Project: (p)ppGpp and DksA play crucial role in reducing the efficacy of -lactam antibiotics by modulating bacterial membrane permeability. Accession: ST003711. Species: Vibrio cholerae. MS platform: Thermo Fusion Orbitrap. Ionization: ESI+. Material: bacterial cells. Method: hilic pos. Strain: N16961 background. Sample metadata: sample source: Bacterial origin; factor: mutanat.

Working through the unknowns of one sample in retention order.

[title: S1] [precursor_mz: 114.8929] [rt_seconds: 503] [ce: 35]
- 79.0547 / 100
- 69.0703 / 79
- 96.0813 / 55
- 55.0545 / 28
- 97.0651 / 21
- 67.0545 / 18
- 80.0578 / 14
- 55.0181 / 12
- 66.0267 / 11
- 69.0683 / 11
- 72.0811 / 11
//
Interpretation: No confident match or formula. The spectrum may be mixed.

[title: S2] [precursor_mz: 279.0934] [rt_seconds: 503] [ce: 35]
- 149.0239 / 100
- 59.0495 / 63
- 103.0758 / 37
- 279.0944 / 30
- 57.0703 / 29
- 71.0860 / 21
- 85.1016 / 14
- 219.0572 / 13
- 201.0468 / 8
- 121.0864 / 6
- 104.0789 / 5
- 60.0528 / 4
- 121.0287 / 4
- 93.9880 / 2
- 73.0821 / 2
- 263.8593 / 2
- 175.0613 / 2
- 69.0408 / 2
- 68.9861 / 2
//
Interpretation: Tentative composition C18H16OP+. The spectrum may be mixed.

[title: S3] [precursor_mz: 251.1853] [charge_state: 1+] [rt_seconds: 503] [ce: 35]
- 59.0495 / 100 (C3H7O+ (C9H20O4 lost))
- 57.0338 / 22 (C3H5O+ (C9H22O4 lost))
- 176.8758 / 9
- 112.8963 / 7
- 58.0371 / 6
- 229.9892 / 6
- 177.9648 / 5
- 53.0685 / 5
//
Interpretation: [M+H]+ of C12H26O5; best candidate, uncertain: Tetrapropylene glycol, CC(O)COC(C)COC(C)COC(C)CO. A better scan would help confirm this.
Ranked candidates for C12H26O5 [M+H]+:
  Tetrapropylene glycol, CC(O)COC(C)COC(C)COC(C)CO 0.51
  CC(O)COC(C)COCC(C)OCC(C)O 0.09
  CCC(O)OC(C)COCC(C)OC(O)CC 0.04
  none of these 0.36

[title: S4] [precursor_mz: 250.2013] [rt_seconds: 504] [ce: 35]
- 57.0339 / 100 (C3H5O+ (C9H23NO3 lost))
- 59.0495 / 30 (C3H7O+ (C9H21NO3 lost))
- 157.1226 / 15 (C9H17O2+ (C3H11NO2 lost))
- 176.8757 / 14
- 94.9300 / 8
- 99.0806 / 6 (C6H11O+ (C6H17NO3 lost))
- 123.8791 / 5
- 67.9459 / 5
- 57.0700 / 4 (C4H9+ (C8H19NO4 lost))
- 192.1463 / 4
- 90.9145 / 4
//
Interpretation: Tentative composition C12H28NO4+.
Ranked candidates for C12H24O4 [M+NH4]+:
  C=CCOCC(C)OCC(C)OCC(C)O 0.31
  2-[2-(2-prop-2-enoxypropoxy)propoxy]propan-1-ol, C=CCOC(C)COC(C)COC(C)CO 0.05
  none of these 0.64

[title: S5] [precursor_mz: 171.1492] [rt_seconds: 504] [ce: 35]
- 72.0448 / 100 (C3H6NO+ (C6H13N lost))
- 171.1495 / 65 (C9H19N2O+ precursor)
- 55.0544 / 36 (C4H7+ (C5H12N2O lost))
- 83.0857 / 34 (C6H11+ (C3H8N2O lost))
- 89.0713 / 33 (C3H9N2O+ (C6H10 lost))
- 94.9300 / 31
- 112.8961 / 27
- 96.9279 / 20
- 66.0286 / 16
- 71.0843 / 16
- 66.0093 / 15
//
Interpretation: [M+H]+ of C9H18N2O; best candidate, uncertain: 3-Cyclohexyl-1,1-dimethylurea, CN(C)C(=O)NC1CCCCC1.
Ranked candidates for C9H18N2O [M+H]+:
  3-Cyclohexyl-1,1-dimethylurea, CN(C)C(=O)NC1CCCCC1 0.59
  N,N,4,4,6-pentamethyl-5,6-dihydro-1,3-oxazin-2-amine, CC1CC(C)(C)N=C(N(C)C)O1 0.05
  none of these 0.36

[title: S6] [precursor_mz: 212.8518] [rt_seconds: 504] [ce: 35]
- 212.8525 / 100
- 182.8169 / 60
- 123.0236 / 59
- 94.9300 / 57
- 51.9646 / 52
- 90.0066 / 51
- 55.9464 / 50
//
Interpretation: Reads as inorganic or metal-containing ion.

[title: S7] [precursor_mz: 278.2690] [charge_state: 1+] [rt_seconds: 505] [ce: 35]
- 59.0495 / 100 (C3H7O+)
- 103.0759 / 75 (C5H11O2+ (C10H25NO lost))
- 57.0702 / 34 (C4H9+)
- 71.0859 / 34 (C5H11+)
- 85.1016 / 23 (C6H13+ (C9H23NO3 lost))
- 121.0864 / 13 (C5H13O3+ (C10H23N lost))
- 149.0237 / 8
- 219.0578 / 6
- 98.9845 / 3
- 174.9104 / 2
- 127.0392 / 2
- 109.0287 / 2
- 50.9561 / 2
//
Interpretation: [M+NH4]+ of C15H32O3; a weak lead is 1-[2-(2-methoxyethoxy)ethoxy]decane, CCCCCCCCCCOCCOCCOC or something close to it.
Ranked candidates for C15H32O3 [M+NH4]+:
  1-[2-(2-methoxyethoxy)ethoxy]decane, CCCCCCCCCCOCCOCCOC 0.52
  2-(1-decoxypropan-2-yloxy)ethanol, CCCCCCCCCCOCC(C)OCCO 0.04
  none of these 0.44

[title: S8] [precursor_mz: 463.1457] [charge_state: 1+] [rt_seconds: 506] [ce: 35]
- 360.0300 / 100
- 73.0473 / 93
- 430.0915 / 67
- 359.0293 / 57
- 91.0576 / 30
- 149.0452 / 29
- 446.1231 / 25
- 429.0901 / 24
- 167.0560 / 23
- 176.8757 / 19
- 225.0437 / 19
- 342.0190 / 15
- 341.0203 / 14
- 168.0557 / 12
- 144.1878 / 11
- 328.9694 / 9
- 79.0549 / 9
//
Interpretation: Reads as siloxane background ion.

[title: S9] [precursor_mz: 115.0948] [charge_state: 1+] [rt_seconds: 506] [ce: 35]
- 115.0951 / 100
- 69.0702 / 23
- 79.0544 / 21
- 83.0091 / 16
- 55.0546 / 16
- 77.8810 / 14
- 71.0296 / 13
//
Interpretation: The ion is C6H12NO+. What was isolated is the M+1 isotope of that ion. The spectrum may be mixed.

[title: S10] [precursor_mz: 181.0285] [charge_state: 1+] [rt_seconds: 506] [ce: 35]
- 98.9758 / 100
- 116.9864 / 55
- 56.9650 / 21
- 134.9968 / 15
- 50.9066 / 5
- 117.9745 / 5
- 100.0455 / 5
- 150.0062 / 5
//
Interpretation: Reads as inorganic or metal-containing ion.

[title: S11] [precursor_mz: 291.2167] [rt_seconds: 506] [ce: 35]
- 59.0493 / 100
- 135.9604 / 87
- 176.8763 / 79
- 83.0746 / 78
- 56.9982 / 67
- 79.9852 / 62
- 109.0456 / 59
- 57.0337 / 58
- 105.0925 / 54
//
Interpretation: Tentative composition C15H31O5+. A better scan would help confirm this. Some main peaks are unassigned, so the spectrum may be mixed.

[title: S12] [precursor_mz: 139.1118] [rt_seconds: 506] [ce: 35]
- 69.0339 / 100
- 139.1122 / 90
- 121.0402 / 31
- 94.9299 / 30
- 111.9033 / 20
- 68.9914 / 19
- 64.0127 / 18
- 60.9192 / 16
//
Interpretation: The ion is C9H15O+. A better scan would help confirm this. The spectrum may be mixed.

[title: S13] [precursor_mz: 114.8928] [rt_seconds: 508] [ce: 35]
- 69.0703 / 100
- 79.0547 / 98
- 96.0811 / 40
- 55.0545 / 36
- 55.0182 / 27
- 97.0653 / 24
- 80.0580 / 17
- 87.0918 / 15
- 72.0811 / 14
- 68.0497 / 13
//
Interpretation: No annotation. The spectrum may be mixed.

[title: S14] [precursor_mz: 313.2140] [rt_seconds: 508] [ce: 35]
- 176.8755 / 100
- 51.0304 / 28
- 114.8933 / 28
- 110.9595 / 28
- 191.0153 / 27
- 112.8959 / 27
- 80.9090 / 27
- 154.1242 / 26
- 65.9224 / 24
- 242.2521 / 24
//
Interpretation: The ion is C16H34KO3+. Another ion of the same compound would help confirm this. Some main peaks are unassigned, so the spectrum may be mixed.

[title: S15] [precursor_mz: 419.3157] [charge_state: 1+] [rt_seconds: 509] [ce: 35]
- 149.0239 / 100 (C8H5O3+)
- 71.0860 / 67 (C5H11+)
- 85.1015 / 32 (C6H13+)
- 57.0701 / 26 (C4H9+)
- 112.8962 / 20
- 145.1164 / 13
- 245.1223 / 12
- 174.7913 / 11
- 232.0404 / 11
- 401.3876 / 11
- 152.0897 / 11
- 204.9435 / 11
- 141.8438 / 10
//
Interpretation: Likely formula C26H42O4 ([M+H]+, ion C26H43O4+). Likely class: Benzene and substituted derivatives. A better scan would help confirm this.
Ranked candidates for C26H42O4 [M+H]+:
  Diisononyl phthalate, CC(C)CCCCCCOC(=O)c1ccccc1C(=O)OCCCCCCC(C)C 0.30
  Bis(3,5,5-trimethylhexyl) phthalate, CC(CCOC(=O)c1ccccc1C(=O)OCCC(C)CC(C)(C)C)CC(C)(C)C 0.06
  Dinonyl phthalate, CCCCCCCCCOC(=O)c1ccccc1C(=O)OCCCCCCCCC 0.03
  Octyl decyl phthalate, CCCCCCCCCCOC(=O)c1ccccc1C(=O)OCCCCCCCC 0.03
  none of these 0.58

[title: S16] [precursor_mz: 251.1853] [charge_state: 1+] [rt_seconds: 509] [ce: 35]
- 59.0495 / 100 (C3H7O+ (C9H20O4 lost))
- 57.0337 / 15 (C3H5O+ (C9H22O4 lost))
- 176.8758 / 14
- 117.0915 / 6 (C6H13O2+ (C6H14O3 lost))
- 112.8963 / 6
- 58.0371 / 5
//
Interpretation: [M+H]+ of C12H26O5; best candidate, uncertain: Tetrapropylene glycol, CC(O)COC(C)COC(C)COC(C)CO. Likely class: Organooxygen compounds.
Ranked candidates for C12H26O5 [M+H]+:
  Tetrapropylene glycol, CC(O)COC(C)COC(C)COC(C)CO 0.53
  CC(O)COC(C)COCC(C)OCC(C)O 0.06
  1-[2-[2-(2-hydroxypropoxy)propoxy]propoxy]propan-2-ol, CC(O)COCC(C)OCC(C)OCC(C)O 0.05
  CC(O)COCC(C)OC(C)COCC(C)O 0.05
  3-[3-[3-(3-hydroxypropoxy)propoxy]propoxy]propan-1-ol, OCCCOCCCOCCCOCCCO 0.05
  none of these 0.26

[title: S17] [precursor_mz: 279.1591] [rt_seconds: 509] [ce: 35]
- 149.0239 / 100 (C8H5O3+ (C8H18O lost))
- 59.0495 / 41 (C3H7O+)
- 103.0759 / 23 (C5H11O2+ (C11H12O2 lost))
- 57.0703 / 19 (C4H9+)
- 219.0577 / 17
- 71.0859 / 14 (C5H11+)
- 201.0474 / 11
- 85.1014 / 10 (C6H13+ (C10H10O4 lost))
- 60.0528 / 5
- 104.0789 / 5
- 121.0863 / 4 (C5H13O3+ (C11H10O lost))
- 121.0290 / 3
- 130.0230 / 3
- 178.8737 / 3
- 58.0735 / 3
- 197.0996 / 2
- 86.1048 / 2
//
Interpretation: Likely formula C16H22O4 ([M+H]+, ion C16H23O4+). Likely class: Benzene and substituted derivatives. The spectrum may be mixed.
Ranked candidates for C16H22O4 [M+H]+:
  Diisobutyl phthalate, CC(C)COC(=O)c1ccccc1C(=O)OCC(C)C 0.16
  Octyl hydrogen phthalate, CCCCCCCCOC(=O)c1ccccc1C(=O)O 0.08
  Dibutyl phthalate, CCCCOC(=O)c1ccccc1C(=O)OCCCC 0.05
  none of these 0.71

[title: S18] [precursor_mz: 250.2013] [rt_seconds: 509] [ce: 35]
- 57.0339 / 100 (C3H5O+ (C9H23NO3 lost))
- 59.0495 / 47 (C3H7O+ (C9H21NO3 lost))
- 176.8757 / 19
- 99.0808 / 12 (C6H11O+ (C6H17NO3 lost))
- 157.1227 / 12 (C9H17O2+ (C3H11NO2 lost))
- 81.0703 / 8 (C6H9+ (C6H19NO4 lost))
- 136.8871 / 7
- 137.9413 / 7
- 115.0759 / 6 (C6H11O2+ (C6H17NO2 lost))
- 147.0654 / 6
- 122.8452 / 6
//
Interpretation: Tentative composition C12H28NO4+.
Ranked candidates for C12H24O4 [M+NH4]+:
  C=CCOCC(C)OCC(C)OCC(C)O 0.31
  2-[2-(2-prop-2-enoxypropoxy)propoxy]propan-1-ol, C=CCOC(C)COC(C)COC(C)CO 0.05
  none of these 0.64

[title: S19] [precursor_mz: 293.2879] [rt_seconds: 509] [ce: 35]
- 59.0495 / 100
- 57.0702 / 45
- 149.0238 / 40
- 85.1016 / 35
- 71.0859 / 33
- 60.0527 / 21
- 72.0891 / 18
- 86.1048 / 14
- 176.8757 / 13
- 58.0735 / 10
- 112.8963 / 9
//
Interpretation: Likely formula C16H34O3 ([M+NH4]+, ion C16H38NO3+). What was isolated is the M+1 isotope of that ion.
